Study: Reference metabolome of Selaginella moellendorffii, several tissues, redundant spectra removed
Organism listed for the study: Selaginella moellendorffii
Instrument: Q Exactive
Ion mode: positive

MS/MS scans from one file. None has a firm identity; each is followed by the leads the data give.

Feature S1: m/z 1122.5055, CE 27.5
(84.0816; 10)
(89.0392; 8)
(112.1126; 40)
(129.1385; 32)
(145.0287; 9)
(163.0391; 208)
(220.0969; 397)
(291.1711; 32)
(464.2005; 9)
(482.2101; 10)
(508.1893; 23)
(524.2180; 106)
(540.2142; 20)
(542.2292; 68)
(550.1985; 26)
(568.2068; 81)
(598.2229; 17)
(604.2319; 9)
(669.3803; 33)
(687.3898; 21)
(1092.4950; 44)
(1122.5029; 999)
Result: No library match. No confident formula. Losses from the precursor: CH2O to 1092.4950. By mass alone: 129.1385 C7H17N2+, 112.1126 C7H14N+.

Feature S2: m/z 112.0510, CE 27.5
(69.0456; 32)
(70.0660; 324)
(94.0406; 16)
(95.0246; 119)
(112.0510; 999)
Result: Likely Cytosine, N=c1ccnc(O)[nH]1 (C4H5N3O, [M+H]+).

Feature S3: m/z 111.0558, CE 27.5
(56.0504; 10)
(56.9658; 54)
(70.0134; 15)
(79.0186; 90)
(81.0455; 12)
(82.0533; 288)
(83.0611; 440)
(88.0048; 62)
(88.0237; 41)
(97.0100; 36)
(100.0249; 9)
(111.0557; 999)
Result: Tentatively Imidazole-4-acetaldehyde, O=CCc1c[nH]cn1 (C5H6N2O, [M+H]+). Estimated probability 0.59.
Annotated peaks: 83.0611 C4H7N2+ (loss of CO) | 111.0557 C5H7N2O+ precursor
Chance of each structure for C5H6N2O [M+H]+: Imidazole-4-acetaldehyde, O=CCc1c[nH]cn1 (0.59) | something else (0.41)

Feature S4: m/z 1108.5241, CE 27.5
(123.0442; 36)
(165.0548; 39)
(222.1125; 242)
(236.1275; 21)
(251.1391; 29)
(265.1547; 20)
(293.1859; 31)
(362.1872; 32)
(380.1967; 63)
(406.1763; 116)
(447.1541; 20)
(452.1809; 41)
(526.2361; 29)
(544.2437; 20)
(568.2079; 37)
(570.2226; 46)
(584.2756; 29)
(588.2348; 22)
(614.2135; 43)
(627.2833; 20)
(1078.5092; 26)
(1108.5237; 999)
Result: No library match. No confident formula. By mass alone: 123.0442 C7H7O2+.

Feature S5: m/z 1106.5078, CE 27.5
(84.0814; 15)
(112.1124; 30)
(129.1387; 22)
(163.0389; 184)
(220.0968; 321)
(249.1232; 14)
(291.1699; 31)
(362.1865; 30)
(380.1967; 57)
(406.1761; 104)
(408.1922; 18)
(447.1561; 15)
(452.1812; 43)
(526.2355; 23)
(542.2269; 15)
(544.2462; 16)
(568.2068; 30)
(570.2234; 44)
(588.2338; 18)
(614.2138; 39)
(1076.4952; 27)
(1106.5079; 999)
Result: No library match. No confident formula. By mass alone: 129.1387 C7H17N2+, 112.1124 C7H14N+.

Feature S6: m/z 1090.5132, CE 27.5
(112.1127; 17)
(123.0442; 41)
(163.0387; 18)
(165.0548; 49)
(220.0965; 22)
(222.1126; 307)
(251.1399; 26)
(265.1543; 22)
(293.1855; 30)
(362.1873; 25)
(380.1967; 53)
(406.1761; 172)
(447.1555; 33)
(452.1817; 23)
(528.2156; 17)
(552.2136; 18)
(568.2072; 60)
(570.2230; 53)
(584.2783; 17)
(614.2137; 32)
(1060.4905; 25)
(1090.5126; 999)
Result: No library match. No confident formula. By mass alone: 123.0442 C7H7O2+, 112.1127 C7H14N+.

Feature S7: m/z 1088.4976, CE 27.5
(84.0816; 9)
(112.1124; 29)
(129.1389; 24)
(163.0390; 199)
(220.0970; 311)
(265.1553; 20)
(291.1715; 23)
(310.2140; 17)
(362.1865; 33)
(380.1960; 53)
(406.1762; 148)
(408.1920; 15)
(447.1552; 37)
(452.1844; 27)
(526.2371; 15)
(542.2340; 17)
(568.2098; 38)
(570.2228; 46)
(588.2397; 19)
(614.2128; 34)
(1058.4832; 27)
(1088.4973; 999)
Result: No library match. No confident formula. By mass alone: 129.1389 C7H17N2+, 112.1124 C7H14N+.

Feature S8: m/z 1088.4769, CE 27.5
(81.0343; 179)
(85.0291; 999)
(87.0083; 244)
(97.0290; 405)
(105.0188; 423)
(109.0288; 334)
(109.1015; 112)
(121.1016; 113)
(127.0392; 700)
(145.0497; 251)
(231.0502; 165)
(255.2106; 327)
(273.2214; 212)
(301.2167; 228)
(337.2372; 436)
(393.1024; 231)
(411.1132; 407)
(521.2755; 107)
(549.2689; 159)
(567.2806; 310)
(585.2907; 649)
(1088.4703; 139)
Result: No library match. No confident formula. By mass alone: 145.0497 C6H9O4+, 127.0392 C6H7O3+, 121.1016 C9H13+, 109.1015 C8H13+, 109.0288 C6H5O2+, 105.0188 C3H5O4+, 97.0290 C5H5O2+, 87.0083 C3H3O3+, 85.0291 C4H5O2+.

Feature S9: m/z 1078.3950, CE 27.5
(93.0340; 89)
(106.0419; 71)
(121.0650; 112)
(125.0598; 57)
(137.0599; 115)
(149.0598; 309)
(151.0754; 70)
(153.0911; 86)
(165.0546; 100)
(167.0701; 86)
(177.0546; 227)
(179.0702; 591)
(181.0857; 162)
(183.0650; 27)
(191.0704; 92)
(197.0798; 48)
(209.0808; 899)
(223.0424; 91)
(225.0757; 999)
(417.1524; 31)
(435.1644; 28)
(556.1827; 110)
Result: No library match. No confident formula. By mass alone: 125.0598 C7H9O2+, 121.0650 C8H9O+, 93.0340 C6H5O+.

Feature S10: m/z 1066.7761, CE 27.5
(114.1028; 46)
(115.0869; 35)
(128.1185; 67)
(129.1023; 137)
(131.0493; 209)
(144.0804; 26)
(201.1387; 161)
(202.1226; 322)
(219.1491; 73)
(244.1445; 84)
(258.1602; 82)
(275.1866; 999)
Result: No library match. No confident formula. By mass alone: 129.1023 C6H13N2O+, 128.1185 C6H14N3+.

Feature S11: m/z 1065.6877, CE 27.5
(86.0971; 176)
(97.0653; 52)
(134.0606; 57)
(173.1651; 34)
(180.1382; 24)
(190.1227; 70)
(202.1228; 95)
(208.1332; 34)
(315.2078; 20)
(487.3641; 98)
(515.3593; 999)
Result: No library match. No confident formula. By mass alone: 97.0653 C6H9O+, 86.0971 C5H12N+. Often a marker: 86.0971 (leucine or isoleucine immonium); isomers are possible.

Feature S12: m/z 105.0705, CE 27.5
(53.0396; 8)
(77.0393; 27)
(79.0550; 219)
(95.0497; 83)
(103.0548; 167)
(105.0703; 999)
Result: The ion is C8H9+.

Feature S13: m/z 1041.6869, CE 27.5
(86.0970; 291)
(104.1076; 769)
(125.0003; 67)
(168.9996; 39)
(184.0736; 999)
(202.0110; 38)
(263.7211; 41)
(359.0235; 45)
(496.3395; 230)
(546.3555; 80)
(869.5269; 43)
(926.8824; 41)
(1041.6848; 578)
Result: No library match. No confident formula. By mass alone: 104.1076 C5H14NO+, 86.0970 C5H12N+. Often a marker: 104.1076 (choline); isomers are possible.

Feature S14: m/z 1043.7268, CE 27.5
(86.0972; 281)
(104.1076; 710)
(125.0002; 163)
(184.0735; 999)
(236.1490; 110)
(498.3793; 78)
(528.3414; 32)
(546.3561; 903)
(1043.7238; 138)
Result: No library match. No confident formula. By mass alone: 104.1076 C5H14NO+, 86.0972 C5H12N+. Often a marker: 104.1076 (choline); isomers are possible.

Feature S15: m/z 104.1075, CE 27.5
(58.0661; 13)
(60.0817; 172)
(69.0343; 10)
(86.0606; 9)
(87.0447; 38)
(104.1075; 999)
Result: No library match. No confident formula.

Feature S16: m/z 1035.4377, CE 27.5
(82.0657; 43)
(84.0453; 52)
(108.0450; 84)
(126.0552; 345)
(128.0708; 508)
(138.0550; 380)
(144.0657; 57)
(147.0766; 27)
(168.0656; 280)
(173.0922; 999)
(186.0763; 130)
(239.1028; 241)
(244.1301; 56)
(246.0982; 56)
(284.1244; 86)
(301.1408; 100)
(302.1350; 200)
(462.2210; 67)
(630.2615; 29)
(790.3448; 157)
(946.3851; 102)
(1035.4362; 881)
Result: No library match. No confident formula. By mass alone: 173.0922 C7H13N2O3+, 168.0656 C8H10NO3+, 144.0657 C6H10NO3+, 138.0550 C7H8NO2+, 128.0708 C6H10NO2+, 126.0552 C6H8NO2+, 108.0450 C6H6NO+.

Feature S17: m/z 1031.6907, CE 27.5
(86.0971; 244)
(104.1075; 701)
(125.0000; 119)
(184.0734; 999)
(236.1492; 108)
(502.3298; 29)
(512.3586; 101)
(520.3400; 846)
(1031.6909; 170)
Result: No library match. No confident formula. By mass alone: 104.1075 C5H14NO+, 86.0971 C5H12N+. Often a marker: 104.1075 (choline); isomers are possible.

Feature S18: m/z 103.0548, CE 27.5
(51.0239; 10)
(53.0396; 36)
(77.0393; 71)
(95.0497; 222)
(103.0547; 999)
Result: The ion is C8H7+.

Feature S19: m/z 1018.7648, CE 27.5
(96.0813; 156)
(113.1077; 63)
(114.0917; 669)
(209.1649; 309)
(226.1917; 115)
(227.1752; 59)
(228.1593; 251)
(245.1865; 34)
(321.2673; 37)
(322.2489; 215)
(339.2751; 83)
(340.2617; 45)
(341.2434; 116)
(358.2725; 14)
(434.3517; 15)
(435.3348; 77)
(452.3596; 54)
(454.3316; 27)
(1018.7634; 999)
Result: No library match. No confident formula. By mass alone: 114.0917 C6H12NO+, 113.1077 C6H13N2+, 96.0813 C6H10N+.
